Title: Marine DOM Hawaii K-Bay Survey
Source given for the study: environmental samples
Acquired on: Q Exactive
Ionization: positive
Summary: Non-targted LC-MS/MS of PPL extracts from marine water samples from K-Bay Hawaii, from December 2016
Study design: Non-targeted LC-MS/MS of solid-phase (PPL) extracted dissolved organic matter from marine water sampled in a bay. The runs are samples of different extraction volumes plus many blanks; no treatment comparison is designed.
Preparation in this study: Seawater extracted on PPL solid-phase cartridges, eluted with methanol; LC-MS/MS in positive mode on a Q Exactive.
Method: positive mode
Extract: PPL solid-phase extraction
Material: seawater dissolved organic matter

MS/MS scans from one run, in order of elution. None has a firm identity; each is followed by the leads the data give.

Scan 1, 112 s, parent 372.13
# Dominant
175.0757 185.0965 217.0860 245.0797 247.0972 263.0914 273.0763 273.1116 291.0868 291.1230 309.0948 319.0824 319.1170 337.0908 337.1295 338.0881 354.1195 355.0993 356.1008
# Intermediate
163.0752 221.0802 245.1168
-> No confident match or formula.

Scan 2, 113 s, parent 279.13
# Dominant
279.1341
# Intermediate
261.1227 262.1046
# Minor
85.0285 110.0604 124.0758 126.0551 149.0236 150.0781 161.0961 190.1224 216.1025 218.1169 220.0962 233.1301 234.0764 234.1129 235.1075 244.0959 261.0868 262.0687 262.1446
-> Small ions: 126.0551 C6H8NO2+, 124.0758 C7H10NO+, 110.0604 C6H8NO+, 85.0285 C4H5O2+.

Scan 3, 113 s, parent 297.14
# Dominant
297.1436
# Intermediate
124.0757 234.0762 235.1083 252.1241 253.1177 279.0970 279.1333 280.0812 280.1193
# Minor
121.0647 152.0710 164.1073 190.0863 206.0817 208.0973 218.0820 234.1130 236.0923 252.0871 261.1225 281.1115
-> Small ions: 164.1073 C10H14NO+, 152.0710 C8H10NO2+.

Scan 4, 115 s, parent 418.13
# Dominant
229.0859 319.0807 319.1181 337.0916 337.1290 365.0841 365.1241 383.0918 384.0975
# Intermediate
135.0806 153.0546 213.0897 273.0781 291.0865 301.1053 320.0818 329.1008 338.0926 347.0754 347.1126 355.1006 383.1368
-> Small ions: 135.0806 C9H11O+.

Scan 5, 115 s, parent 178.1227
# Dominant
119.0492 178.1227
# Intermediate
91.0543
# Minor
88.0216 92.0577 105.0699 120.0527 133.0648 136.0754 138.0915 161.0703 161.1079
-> Small ions: 91.0543 C7H7+. Often a marker: 91.0543 (benzyl or tropylium); isomers are possible.

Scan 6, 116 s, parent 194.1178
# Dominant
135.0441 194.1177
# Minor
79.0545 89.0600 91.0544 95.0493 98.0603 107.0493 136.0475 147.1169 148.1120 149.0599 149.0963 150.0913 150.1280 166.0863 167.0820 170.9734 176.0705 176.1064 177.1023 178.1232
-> Small ions: 107.0493 C7H7O+. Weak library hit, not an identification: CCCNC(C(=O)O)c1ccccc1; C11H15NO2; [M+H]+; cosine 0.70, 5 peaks.

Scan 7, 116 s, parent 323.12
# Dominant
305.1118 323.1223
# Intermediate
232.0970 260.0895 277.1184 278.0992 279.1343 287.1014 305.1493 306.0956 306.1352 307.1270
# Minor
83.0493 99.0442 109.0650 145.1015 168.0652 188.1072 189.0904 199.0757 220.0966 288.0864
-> Small ions: 145.1015 C11H13+, 109.0650 C7H9O+, 99.0442 C5H7O2+, 83.0493 C5H7O+.

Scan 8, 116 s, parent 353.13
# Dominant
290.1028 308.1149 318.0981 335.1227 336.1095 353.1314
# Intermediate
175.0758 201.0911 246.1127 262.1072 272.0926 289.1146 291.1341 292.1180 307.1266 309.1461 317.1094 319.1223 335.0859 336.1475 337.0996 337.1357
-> Not annotated.

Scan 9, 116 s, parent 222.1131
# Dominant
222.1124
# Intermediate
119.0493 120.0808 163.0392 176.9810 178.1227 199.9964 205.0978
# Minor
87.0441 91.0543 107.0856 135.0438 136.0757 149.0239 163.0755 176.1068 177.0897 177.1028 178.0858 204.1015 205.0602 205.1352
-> Small ions: 120.0808 C8H10N+, 107.0856 C8H11+, 91.0543 C7H7+, 87.0441 C4H7O2+. Often a marker: 120.0808 (phenylalanine immonium), 91.0543 (benzyl or tropylium); isomers are possible.

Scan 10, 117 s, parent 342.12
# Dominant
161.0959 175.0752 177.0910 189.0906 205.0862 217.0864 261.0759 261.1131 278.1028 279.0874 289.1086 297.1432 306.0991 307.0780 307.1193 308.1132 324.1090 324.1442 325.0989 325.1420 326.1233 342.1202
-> Reads as calcium adduct ion (CaC12H22N4O5+). Estimated probability 0.54.

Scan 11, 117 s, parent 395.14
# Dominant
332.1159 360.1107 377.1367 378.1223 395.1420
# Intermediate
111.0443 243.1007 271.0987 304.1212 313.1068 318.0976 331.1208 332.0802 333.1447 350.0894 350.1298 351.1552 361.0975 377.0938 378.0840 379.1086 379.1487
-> Small ions: 111.0443 C6H7O2+.

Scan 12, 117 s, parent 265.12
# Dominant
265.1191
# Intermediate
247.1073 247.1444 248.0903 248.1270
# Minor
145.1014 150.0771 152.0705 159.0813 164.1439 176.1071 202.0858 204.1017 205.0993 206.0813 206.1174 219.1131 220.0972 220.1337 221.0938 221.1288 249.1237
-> Reads as calcium adduct ion (CaC10H22N2O2Na+). Estimated probability 0.61.

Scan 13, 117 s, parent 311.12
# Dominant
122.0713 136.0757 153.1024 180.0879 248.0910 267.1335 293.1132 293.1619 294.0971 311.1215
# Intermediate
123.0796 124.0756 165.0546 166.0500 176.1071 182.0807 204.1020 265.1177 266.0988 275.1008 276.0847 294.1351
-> Small ions: 153.1024 C8H13N2O+.

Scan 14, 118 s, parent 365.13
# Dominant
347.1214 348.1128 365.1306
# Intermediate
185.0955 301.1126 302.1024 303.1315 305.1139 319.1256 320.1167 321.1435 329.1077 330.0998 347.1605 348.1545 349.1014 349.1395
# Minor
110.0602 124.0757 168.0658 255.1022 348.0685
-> Small ions: 168.0658 C8H10NO3+, 110.0602 C6H8NO+.

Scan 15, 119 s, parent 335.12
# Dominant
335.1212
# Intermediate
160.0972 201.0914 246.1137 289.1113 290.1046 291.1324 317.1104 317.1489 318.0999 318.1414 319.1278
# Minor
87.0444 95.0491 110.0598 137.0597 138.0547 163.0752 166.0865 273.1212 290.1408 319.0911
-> Small ions: 160.0972 C7H14NO3+, 87.0444 C4H7O2+.

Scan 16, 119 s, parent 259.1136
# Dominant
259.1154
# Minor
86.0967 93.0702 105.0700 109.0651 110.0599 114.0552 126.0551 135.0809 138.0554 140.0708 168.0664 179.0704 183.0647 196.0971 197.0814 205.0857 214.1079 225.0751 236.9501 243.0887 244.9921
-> Small ions: 168.0664 C8H10NO3+, 109.0651 C7H9O+, 105.0700 C8H9+, 93.0702 C7H9+.

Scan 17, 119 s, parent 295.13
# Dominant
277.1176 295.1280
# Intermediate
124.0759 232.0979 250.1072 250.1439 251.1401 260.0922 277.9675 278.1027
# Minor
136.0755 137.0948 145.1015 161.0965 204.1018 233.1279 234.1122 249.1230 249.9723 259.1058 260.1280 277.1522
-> Reads as calcium adduct ion (CaC11H24N2O3Na+). Estimated probability 0.60.

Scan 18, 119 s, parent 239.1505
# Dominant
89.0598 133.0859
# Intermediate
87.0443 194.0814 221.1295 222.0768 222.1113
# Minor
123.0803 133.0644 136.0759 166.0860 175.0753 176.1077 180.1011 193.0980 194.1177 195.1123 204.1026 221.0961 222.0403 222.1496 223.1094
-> Small ions: 89.0598 C4H9O2+. Often a marker: 89.0598 (polyethylene glycol unit); isomers are possible.

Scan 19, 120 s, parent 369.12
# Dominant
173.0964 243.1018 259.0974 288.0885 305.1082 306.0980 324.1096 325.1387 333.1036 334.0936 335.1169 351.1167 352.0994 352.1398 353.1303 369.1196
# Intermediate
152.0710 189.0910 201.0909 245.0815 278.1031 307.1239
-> Reads as metal adduct ion. Estimated probability 0.52.

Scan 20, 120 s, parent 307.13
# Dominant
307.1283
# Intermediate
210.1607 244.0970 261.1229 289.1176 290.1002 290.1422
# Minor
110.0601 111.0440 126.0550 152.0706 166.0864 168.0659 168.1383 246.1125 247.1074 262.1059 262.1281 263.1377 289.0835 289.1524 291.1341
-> Small ions: 168.0659 C8H10NO3+.

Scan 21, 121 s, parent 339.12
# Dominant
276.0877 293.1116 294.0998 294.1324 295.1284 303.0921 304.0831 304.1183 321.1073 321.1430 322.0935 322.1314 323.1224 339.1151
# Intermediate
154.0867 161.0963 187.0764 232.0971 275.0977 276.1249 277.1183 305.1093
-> Small ions: 154.0867 C8H12NO2+.

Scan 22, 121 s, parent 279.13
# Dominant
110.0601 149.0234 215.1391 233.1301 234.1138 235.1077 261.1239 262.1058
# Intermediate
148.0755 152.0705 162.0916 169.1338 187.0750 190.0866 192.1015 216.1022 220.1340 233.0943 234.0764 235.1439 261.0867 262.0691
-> Small ions: 169.1338 C9H17N2O+.
